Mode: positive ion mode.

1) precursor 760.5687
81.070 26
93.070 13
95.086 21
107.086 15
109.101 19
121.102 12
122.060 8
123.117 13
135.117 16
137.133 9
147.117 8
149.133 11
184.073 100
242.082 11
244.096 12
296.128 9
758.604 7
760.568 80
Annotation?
Low-mass fragments fit 149.133 C11H17+, 137.133 C10H17+, 135.117 C10H15+, 122.060 C7H8NO+, 121.102 C9H13+, 109.101 C8H13+, 107.086 C8H11+, 95.086 C7H11+, 93.070 C7H9+, 81.070 C6H9+. Observed at 21.2 min.

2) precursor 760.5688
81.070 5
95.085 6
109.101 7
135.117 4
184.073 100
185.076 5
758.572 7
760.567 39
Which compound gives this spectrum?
Low-mass fragments fit 109.101 C8H13+, 95.085 C7H11+, 81.070 C6H9+. Observed at 21.8 min.

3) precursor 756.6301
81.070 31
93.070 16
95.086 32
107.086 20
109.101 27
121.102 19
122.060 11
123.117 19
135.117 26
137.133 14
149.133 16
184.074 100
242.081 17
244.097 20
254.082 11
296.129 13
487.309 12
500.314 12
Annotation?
Low-mass fragments fit 135.117 C10H15+, 123.117 C9H15+, 122.060 C7H8NO+, 109.101 C8H13+, 107.086 C8H11+, 95.086 C7H11+, 93.070 C7H9+, 81.070 C6H9+. Observed at 21.5 min.

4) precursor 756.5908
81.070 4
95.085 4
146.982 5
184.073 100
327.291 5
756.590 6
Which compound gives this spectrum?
Tentative composition C43H83NO7P+. Observed at 21.7 min.
Peak formulas, by exact mass: 81.070 = C6H9+ | 95.085 = C7H11+ | 184.073 = C5H15NO4P+ | 756.590 = C43H83NO7P+ (precursor)

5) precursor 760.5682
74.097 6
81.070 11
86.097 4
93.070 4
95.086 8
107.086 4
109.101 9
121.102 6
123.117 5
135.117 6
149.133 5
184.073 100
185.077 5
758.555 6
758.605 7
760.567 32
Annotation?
Low-mass fragments fit 135.117 C10H15+, 121.102 C9H13+, 109.101 C8H13+, 81.070 C6H9+, 74.097 C4H12N+. Observed at 21.2 min.

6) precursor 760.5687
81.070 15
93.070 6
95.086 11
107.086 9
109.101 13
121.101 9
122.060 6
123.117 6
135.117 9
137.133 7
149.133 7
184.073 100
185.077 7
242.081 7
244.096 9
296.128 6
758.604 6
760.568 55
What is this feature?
Low-mass fragments fit 149.133 C11H17+, 135.117 C10H15+, 123.117 C9H15+, 122.060 C7H8NO+, 121.101 C9H13+, 109.101 C8H13+, 107.086 C8H11+, 95.086 C7H11+, 81.070 C6H9+. Observed at 21.2 min.

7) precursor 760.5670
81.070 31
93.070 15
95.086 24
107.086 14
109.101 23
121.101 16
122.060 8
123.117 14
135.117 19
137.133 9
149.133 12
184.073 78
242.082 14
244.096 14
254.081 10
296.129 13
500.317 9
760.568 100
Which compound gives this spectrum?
Low-mass fragments fit 149.133 C11H17+, 135.117 C10H15+, 123.117 C9H15+, 122.060 C7H8NO+, 121.101 C9H13+, 109.101 C8H13+, 107.086 C8H11+, 95.086 C7H11+, 93.070 C7H9+, 81.070 C6H9+. Observed at 21.2 min.

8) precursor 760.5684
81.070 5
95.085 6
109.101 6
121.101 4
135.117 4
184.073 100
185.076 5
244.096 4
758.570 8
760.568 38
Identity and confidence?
Low-mass fragments fit 109.101 C8H13+, 95.085 C7H11+. Observed at 21.8 min.

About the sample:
Species: Ircinia (sponge)
Preparation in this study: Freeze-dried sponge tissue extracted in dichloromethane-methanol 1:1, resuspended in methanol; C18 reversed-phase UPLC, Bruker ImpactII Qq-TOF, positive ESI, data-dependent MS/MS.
Material: frozen sponge tissue
Extract: dichloromethane-methanol (1:1)
Method: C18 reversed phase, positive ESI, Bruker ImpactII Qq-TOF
Setting: Solomon Islands
Title: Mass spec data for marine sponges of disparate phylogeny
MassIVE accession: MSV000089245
